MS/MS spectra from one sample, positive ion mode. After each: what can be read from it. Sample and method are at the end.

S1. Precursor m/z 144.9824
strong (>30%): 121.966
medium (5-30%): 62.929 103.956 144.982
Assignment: Reads as inorganic or metal-containing ion.

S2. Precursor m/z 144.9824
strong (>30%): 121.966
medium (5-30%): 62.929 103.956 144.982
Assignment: Reads as inorganic or metal-containing ion.

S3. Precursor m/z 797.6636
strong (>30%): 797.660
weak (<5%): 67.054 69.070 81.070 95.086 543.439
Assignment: Likely formula C49H90O6 ([M+Na]+, ion C49H90NaO6+). Likely class: Glycerolipids. A better scan would help confirm this.
Assigned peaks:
  797.660: precursor
  543.439: C33H60NaO4+
  95.086: C7H11+
  81.070: C6H9+
  69.070: C5H9+
  67.054: C5H7+

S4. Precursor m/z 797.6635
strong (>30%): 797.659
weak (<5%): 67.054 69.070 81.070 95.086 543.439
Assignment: Likely formula C49H90O6 ([M+Na]+, ion C49H90NaO6+). Likely class: Glycerolipids. A better scan would help confirm this.
Assigned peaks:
  797.659: precursor
  95.086: C7H11+
  81.070: C6H9+
  69.070: C5H9+
  67.054: C5H7+

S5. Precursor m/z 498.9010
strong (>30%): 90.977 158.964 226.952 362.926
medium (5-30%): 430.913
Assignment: Reads as inorganic or metal-containing ion.

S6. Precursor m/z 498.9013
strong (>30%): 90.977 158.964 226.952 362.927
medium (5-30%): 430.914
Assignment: Reads as inorganic or metal-containing ion.

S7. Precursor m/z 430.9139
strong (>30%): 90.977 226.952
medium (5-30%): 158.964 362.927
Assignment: Reads as inorganic or metal-containing ion.

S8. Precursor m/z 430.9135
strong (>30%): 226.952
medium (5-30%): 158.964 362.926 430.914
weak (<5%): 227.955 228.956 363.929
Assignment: Reads as inorganic or metal-containing ion.
